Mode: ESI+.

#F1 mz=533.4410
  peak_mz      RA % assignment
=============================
  117.090         4 C6H13O2+
  227.199        14 C14H27O2+
  339.325       100 C22H43O2+
  340.329        24
  531.362         8
Identity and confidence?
C30H61O7+; most likely C30H60O7 as [M+H]+. No structure assigned. A better scan would help confirm this. Estimated probability 0.89. It comes off at 520 s.
Chance of each structure for C30H60O7 [M+H]+: CCCCCCCCCCCCCCCCCCCC(=O)OCCOCCOCCOCCOCCO (in silico), p=0.12 | other, p=0.88

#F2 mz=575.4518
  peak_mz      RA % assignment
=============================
  171.137        60 C10H19O2+
  172.141         6
  199.168        94 C12H23O2+
  200.171        13
  227.200       100 C14H27O2+
  228.203        13
  255.231        67 C16H31O2+
  256.233        15
Which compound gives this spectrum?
Likely CCCCCCCCCCCC(=O)OCCOCCOCCOCCOCCOC(=O)CCCCCCCCC or a close isomer (C32H62O8, [M+H]+). Likely class: Glycerolipids. Estimated probability 0.71. It comes off at 523 s.
Chance of each structure for C32H62O8 [M+H]+: CCCCCCCCCCCC(=O)OCCOCCOCCOCCOCCOC(=O)CCCCCCCCC, p=0.71 | other, p=0.29

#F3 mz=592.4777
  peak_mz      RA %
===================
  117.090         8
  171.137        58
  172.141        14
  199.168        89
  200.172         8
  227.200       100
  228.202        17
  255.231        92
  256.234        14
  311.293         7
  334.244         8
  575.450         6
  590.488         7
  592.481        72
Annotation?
Tentative formulas, best first: C32H66NO8+, score 0.79. The first would be C32H62O8 as [M+NH4]+. Assuming C32H66NO8+: peaks explained: 575.450 C32H63O8+, 311.293 C20H39O2+, 255.231 C16H31O2+, 227.200 C14H27O2+, 199.168 C12H23O2+, 171.137 C10H19O2+, 117.090 C6H13O2+. It comes off at 523 s.

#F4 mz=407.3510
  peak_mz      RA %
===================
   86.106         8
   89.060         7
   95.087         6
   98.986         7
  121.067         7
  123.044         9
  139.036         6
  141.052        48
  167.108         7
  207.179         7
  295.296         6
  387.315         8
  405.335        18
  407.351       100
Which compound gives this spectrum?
Best ion formula, uncertain: C26H47O3+. It comes off at 524 s.

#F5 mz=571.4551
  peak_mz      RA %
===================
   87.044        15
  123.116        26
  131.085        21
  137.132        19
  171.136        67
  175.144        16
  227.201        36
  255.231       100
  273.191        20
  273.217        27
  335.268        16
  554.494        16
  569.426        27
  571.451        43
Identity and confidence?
By mass alone: 137.132 C10H17+, 131.085 C10H11+, 123.116 C9H15+, 87.044 C4H7O2+. It comes off at 524 s.

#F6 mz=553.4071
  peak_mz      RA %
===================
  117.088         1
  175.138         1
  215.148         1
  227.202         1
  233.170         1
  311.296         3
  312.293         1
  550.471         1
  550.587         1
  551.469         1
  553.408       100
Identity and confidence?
Ion formula C30H58NaO7+; adduct and structure open. This ion alone may not settle the call. It comes off at 525 s.

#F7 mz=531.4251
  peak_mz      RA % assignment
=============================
  117.092         7
  199.170       100
  200.173         8
  227.200        94 C14H27O2+
  228.203        11
  255.227         5
  311.294        18 C20H39O2+
Annotation?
Ion formula C30H59O7+; adduct and structure open. A better scan would help confirm this. Estimated probability 0.93. It comes off at 525 s.

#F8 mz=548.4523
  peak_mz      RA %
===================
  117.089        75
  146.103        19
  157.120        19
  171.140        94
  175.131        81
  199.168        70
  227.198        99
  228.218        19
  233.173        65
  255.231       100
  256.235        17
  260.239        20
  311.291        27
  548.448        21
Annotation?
Best ion formula, uncertain: C30H62NO7+. A better scan would help confirm this. It comes off at 527 s.

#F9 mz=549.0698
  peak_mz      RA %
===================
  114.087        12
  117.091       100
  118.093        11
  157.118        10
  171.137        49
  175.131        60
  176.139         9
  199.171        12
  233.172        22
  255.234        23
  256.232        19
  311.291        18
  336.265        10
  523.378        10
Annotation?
By mass alone: 117.091 C6H13O2+. It comes off at 528 s.

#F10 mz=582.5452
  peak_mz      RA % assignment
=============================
   95.086        14
  252.266        38 C17H34N+
  255.236        16
  264.267       100 C18H34N+
  265.274        42
  282.277        11 C18H36NO+
  310.303        11
  546.524        19 C36H68NO2+ (loss of 2 H2O)
  547.527        16
  561.486        15
  562.518        19
  564.470        12
  564.536        57
  565.545        20
Best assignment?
Probably Cer 36:1;O3, C36H71NO4, as [M+H]+. Estimated probability 0.74. It comes off at 529 s.

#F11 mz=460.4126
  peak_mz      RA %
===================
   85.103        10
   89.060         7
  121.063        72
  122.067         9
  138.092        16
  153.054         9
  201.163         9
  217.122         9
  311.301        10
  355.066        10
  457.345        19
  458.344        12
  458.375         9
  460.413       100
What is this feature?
Ion formula C30H54NO2+; adduct and structure open. It comes off at 530 s.

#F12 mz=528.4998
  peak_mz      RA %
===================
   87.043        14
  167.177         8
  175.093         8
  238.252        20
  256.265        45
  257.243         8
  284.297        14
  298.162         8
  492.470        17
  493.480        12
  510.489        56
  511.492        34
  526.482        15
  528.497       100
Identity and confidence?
Best ion formula, uncertain: C32H66NO4+. It comes off at 532 s.

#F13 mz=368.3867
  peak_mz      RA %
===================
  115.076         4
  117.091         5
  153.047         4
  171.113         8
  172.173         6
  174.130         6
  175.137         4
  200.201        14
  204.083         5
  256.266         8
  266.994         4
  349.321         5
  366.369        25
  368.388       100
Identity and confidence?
Best ion formula, uncertain: C24H50NO+. A better scan would help confirm this. It comes off at 532 s.

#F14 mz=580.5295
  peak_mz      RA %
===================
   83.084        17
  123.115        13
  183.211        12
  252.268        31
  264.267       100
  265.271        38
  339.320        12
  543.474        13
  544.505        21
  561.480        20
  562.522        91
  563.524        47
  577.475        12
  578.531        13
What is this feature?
C36H70NO4+; most likely C36H69NO4 as [M+H]+. No structure assigned. It comes off at 533 s.

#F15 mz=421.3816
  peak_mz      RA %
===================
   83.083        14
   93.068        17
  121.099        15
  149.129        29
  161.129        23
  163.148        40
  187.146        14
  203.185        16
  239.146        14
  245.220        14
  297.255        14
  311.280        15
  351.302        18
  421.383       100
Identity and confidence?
Best ion formula, uncertain: C31H49+. A better scan would help confirm this. It comes off at 533 s.

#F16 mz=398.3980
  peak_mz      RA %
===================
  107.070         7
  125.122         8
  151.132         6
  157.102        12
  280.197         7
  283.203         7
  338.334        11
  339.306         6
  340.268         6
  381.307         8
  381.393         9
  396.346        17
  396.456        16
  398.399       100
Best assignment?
Best ion formula, uncertain: C25H52NO2+. It comes off at 533 s.

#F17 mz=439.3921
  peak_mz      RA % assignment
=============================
   95.085        16  C7H11+
   98.983        72
  109.101        16  C8H13+
  121.100        21  C9H13+
  123.114        20
  135.115        32 C10H15+
  149.130        23
  159.114        17
  161.132        37 C12H17+
  163.150        21
  217.193        14 C16H25+
  421.381        54 C31H49+ (loss of H2O)
  422.393        15
  439.390       100 precursor
Annotation?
Ion formula C31H51O+; adduct and structure open. A better scan would help confirm this. Estimated probability 0.98. It comes off at 533 s.

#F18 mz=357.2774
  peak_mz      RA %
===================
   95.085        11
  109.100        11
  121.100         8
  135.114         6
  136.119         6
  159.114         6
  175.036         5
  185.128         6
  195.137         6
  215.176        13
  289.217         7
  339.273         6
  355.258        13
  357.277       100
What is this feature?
Best ion formula, uncertain: C24H37O2+. It comes off at 535 s.

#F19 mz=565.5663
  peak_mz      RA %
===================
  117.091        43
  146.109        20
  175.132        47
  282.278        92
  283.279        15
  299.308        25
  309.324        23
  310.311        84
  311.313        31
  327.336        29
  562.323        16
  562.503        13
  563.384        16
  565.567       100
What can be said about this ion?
Likely N-[2-(hexadecanoylamino)ethyl]octadecanamide, CCCCCCCCCCCCCCCCCC(=O)NCCNC(=O)CCCCCCCCCCCCCCC or a close isomer (C36H72N2O2, [M+H]+). It comes off at 536 s.

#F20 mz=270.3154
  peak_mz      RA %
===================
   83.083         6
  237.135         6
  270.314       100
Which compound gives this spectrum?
Ion formula C18H40N+; adduct and structure open. A better scan would help confirm this. It comes off at 536 s.

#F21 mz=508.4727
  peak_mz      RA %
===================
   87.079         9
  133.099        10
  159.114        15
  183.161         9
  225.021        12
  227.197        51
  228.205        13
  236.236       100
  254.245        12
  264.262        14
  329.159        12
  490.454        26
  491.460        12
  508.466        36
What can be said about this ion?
Ion formula C32H62NO3+; adduct and structure open. A better scan would help confirm this. It comes off at 539 s.

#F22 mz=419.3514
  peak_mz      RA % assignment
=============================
  125.058         5
  141.053         5
  153.054        93 C8H9O3+
  154.057         7
  419.351       100 precursor
Identity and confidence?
C27H47O3+; most likely C27H46O3 as [M+H]+. No structure assigned. A better scan would help confirm this. Estimated probability 0.76. It comes off at 539 s.

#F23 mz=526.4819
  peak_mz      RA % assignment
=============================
   81.070        15   C6H9+
   83.087        10
  137.128         8
  224.240        26
  236.237       100 C16H30N+
  237.239        21
  254.245        14
  490.464        19
  491.458         8
  508.471        59 C32H62NO3+ (loss of H2O)
  509.483        25
  510.477         9
  523.602        19
  524.612         9
What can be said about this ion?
Ion formula C32H64NO4+; adduct and structure open. A better scan would help confirm this. Estimated probability 0.97. It comes off at 540 s.

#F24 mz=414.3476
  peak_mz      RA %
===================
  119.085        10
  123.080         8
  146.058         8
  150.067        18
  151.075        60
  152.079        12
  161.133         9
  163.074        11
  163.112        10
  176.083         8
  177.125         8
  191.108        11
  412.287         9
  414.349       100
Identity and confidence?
By mass alone: 163.112 C11H15O+, 123.080 C8H11O+, 119.085 C9H11+. It comes off at 541 s.

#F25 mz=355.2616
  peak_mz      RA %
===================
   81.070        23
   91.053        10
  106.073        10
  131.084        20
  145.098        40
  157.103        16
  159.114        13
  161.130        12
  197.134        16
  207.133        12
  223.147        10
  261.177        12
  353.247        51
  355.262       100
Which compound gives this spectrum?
Best ion formula, uncertain: C24H35O2+. It comes off at 543 s.

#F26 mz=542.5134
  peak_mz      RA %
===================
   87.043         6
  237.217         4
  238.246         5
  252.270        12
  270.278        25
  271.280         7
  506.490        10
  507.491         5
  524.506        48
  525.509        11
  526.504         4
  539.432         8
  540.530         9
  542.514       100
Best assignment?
Ion formula C33H68NO4+; adduct and structure open. It comes off at 544 s.

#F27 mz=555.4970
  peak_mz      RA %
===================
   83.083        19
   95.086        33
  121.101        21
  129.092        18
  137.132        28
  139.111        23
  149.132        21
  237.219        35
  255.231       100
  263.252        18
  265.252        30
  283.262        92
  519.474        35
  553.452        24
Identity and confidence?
Best ion formula, uncertain: C34H67O5+. It comes off at 545 s.

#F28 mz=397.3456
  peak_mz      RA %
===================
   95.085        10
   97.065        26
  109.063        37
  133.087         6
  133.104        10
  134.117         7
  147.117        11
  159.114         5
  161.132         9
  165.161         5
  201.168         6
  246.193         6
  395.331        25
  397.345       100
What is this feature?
Best ion formula, uncertain: C28H45O+. It comes off at 547 s.

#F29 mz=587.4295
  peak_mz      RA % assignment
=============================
   87.041        14
  101.096        18 C6H13O+
  115.075        18 C6H11O2+
  117.090        54 C6H13O2+
  127.112        15 C8H15O+
  146.107        17 C11H14+•
  165.169        11
  175.133       100 C9H19O3+
  204.154        18
  221.125        14
  233.177        37
  255.224        11
  262.196        14
  584.447        17
Identity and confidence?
Best ion formula, uncertain: C36H59O6+. Estimated probability 0.68. It comes off at 548 s.

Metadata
Species: Homo sapiens
Instrument: maXis
Study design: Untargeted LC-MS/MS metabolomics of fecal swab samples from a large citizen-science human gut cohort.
Clinical group: unhealthy (not otherwise specified)
Material: feces
Extract: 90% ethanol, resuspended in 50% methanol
Project: AmericanGut3K dataset
